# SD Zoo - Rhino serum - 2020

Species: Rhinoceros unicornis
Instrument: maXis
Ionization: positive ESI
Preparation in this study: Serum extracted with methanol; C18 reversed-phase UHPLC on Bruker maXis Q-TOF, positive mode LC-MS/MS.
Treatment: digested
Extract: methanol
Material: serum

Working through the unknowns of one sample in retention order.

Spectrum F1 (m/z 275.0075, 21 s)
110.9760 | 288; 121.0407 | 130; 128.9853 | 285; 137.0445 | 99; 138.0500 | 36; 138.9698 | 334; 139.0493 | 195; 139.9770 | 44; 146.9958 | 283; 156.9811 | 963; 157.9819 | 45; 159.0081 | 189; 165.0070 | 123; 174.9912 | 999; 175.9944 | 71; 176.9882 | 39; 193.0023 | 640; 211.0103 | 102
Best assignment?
Likely metal adduct ion.

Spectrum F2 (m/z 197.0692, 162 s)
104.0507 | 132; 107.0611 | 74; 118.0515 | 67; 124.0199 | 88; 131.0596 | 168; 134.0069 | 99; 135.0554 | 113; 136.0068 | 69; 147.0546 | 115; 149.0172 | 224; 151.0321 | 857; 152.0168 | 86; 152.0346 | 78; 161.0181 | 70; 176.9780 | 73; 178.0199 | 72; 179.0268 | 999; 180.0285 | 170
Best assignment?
Ion formula C10H10N2NaO+; adduct and structure open. Another ion of the same compound would help confirm this. Some main peaks are unassigned, so the spectrum may be mixed.

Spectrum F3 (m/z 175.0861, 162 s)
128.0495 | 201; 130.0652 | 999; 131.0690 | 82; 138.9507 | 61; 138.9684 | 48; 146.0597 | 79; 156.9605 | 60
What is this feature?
Tentatively indole-3-acetamide, NC(=O)Cc1c[nH]c2ccccc12 (C10H10N2O, [M+H]+).
Fragment ions: 128.0495 C9H6N+ loss of CH5NO; 130.0652 C9H8N+ loss of CH3NO; 146.0597 C9H8NO+ loss of CH3N
Structure candidates for C10H10N2O [M+H]+, most likely first: indole-3-acetamide, NC(=O)Cc1c[nH]c2ccccc12 0.55; (NE)-N-[2-(1H-indol-3-yl)ethylidene]hydroxylamine, ON=CCc1c[nH]c2ccccc12 0.09; not listed 0.36

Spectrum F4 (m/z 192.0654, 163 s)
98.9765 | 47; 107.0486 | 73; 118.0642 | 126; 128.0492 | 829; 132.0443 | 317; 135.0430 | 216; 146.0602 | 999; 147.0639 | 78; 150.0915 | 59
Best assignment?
Likely (2-oxo-2,3-dihydro-1H-indol-3-yl)acetic acid, O=C(O)CC1C(O)=Nc2ccccc21 (C10H9NO3, [M+H]+).
Fragment ions: 107.0486 C7H7O+ loss of C3H3NO2; 128.0492 C9H6N+ loss of CH2O2 + H2O; 132.0443 C8H6NO+ (piece *C1C(O)=Nc2ccccc21); 146.0602 C9H8NO+ loss of CH2O2
Structure candidates for C10H9NO3 [M+H]+, most likely first: (2-oxo-2,3-dihydro-1H-indol-3-yl)acetic acid, O=C(O)CC1C(O)=Nc2ccccc21 0.87; not listed 0.13

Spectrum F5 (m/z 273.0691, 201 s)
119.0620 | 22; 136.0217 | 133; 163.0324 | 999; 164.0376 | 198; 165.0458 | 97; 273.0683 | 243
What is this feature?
Best ion formula, uncertain: C12H14N2NaO2S+. Another ion of the same compound would help confirm this.
Fragment ions: 136.0217 C7H6NS+; 163.0324 C8H7N2S+; 273.0683 C12H14N2NaO2S+ precursor

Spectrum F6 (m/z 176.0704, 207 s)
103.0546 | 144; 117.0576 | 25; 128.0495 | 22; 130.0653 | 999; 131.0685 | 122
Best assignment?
Likely Indole-3-acetic acid, O=C(O)Cc1c[nH]c2ccccc12 (C10H9NO2, [M+H]+).
Fragment ions: 103.0546 C8H7+ loss of C2H3NO2; 130.0653 C9H8N+ indolylmethyl (quinolinium)
Structure candidates for C10H9NO2 [M+H]+, most likely first: Indole-3-acetic acid, O=C(O)Cc1c[nH]c2ccccc12 0.71; not listed 0.29

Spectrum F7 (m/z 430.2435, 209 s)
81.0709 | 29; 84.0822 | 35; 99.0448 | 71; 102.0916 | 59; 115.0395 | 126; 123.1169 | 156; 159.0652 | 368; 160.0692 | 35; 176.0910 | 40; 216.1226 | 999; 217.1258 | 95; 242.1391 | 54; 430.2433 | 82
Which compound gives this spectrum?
Likely COC(=O)CCC(=O)OCCN1C(C)(C)CC(OC(=O)CCC(=O)OC)CC1(C)C (C21H35NO8, [M+H]+).
Fragment ions: 99.0448 C5H7O2+; 102.0916 C5H12NO+; 115.0395 C5H7O3+ (piece *C(=O)CCC(=O)OC); 123.1169 C9H15+; 159.0652 C7H11O4+ (piece *CCOC(=O)CCC(=O)OC); 216.1226 C10H18NO4+; 242.1391 C12H20NO4+; 430.2433 C21H36NO8+ precursor
Structure candidates for C21H35NO8 [M+H]+, most likely first: COC(=O)CCC(=O)OCCN1C(C)(C)CC(OC(=O)CCC(=O)OC)CC1(C)C 0.78; not listed 0.22

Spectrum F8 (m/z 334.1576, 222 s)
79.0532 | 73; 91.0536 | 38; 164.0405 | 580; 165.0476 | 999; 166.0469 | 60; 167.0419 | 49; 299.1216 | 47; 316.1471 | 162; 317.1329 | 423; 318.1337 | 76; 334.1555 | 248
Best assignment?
Tentative formulas, best first: C17H24N3O2S+, score 0.68. Assuming C17H24N3O2S+: main product ions: 317.1329 C17H21N2O2S+, 316.1471 C17H22N3OS+, 299.1216 C17H19N2OS+, 165.0476 C8H9N2S+. Losses from the precursor: NH3 to 317.1329, H2O to 316.1471.

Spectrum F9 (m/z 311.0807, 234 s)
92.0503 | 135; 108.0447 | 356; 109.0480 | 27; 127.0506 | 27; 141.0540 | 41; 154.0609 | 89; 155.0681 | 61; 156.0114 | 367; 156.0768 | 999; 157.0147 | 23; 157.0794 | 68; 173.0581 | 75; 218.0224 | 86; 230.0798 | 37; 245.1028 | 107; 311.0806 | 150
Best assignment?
Likely Sulfadimethoxine, COc1cc(NS(=O)(=O)c2ccc(N)cc2)nc(OC)n1 (C12H14N4O4S, [M+H]+). Class: Benzene and substituted derivatives.
Fragment ions: 92.0503 C6H6N+ (piece *c1ccc(N)cc1); 108.0447 C6H6NO+; 154.0609 C6H8N3O2+ (piece *Nc1cc(OC)nc(OC)n1); 156.0114 C6H6NO2S+ (piece *S(=O)(=O)c1ccc(N)cc1); 156.0768 C6H10N3O2+ (piece *Nc1cc(OC)nc(OC)n1); 218.0224 C6H8N3O4S+ (piece *S(=O)(=O)Nc1cc(OC)nc(OC)n1); 245.1028 C12H13N4O2+ loss of H2O2S; 311.0806 C12H15N4O4S+ precursor
Structure candidates for C12H14N4O4S [M+H]+, most likely first: Sulfadimethoxine, COc1cc(NS(=O)(=O)c2ccc(N)cc2)nc(OC)n1 0.79; sulphamoprine, COc1cc(OC)nc(NS(=O)(=O)c2ccc(N)cc2)n1 0.09; Sulfadoxine, COc1ncnc(NS(=O)(=O)c2ccc(N)cc2)c1OC 0.05; not listed 0.07

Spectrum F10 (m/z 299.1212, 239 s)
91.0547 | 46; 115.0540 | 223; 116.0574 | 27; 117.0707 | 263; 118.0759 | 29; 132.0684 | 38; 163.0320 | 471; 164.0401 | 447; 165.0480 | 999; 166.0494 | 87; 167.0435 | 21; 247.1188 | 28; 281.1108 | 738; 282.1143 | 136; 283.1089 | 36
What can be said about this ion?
Tentatively Cc1ccc2nc(SCC(C)(O)c3ccccc3)[nH]c2c1 (C17H18N2OS, [M+H]+).
Fragment ions: 91.0547 C7H7+; 115.0540 C9H7+; 117.0707 C9H9+; 163.0320 C8H7N2S+; 164.0401 C8H8N2S+•; 165.0480 C8H9N2S+; 281.1108 C17H17N2S+ loss of H2O
Structure candidates for C17H18N2OS [M+H]+, most likely first: Cc1ccc2nc(SCC(C)(O)c3ccccc3)[nH]c2c1 0.64; not listed 0.36

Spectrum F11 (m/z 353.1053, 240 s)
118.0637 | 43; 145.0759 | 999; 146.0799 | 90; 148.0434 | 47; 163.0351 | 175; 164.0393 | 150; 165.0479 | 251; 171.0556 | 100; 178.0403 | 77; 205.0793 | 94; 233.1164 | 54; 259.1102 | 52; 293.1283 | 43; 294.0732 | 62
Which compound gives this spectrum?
Best ion formula, uncertain: C18H17N4O2S+.
Fragment ions: 145.0759 C9H9N2+; 148.0434 C5H10NO2S+; 165.0479 C8H9N2S+; 171.0556 C10H7N2O+; 205.0793 C11H13N2S+; 293.1283 C18H17N2O2+ loss of N2S

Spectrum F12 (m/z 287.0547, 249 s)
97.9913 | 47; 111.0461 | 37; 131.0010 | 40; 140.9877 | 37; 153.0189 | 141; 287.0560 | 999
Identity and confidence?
Best ion formula, uncertain: C15H11O6+.

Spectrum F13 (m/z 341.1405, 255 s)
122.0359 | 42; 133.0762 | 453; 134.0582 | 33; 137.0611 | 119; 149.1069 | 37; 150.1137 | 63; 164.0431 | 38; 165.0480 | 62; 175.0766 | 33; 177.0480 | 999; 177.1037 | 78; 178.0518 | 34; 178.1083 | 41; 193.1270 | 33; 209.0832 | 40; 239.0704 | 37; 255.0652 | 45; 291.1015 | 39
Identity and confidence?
Best ion formula, uncertain: C20H21O5+. A better scan would help confirm this. Some main peaks are unassigned, so the spectrum may be mixed.

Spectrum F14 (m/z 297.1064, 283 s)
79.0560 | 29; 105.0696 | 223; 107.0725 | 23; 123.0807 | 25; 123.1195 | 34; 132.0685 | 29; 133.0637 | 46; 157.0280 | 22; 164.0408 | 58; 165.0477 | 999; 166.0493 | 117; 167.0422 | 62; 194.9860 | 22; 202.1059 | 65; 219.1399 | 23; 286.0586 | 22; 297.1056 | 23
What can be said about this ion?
Best ion formula, uncertain: C17H17N2OS+.
Fragment ions: 105.0696 C8H9+; 165.0477 C8H9N2S+; 297.1056 C17H17N2OS+ precursor

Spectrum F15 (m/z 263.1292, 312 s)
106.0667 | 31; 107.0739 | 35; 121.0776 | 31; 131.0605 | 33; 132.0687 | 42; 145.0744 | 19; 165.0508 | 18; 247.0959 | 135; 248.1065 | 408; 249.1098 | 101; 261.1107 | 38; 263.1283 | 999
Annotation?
Best ion formula, uncertain: C15H19O4+. A better scan would help confirm this.
Fragment ions: 247.0959 C14H15O4+ loss of CH4; 248.1065 C14H16O4+•; 263.1283 C15H19O4+ precursor
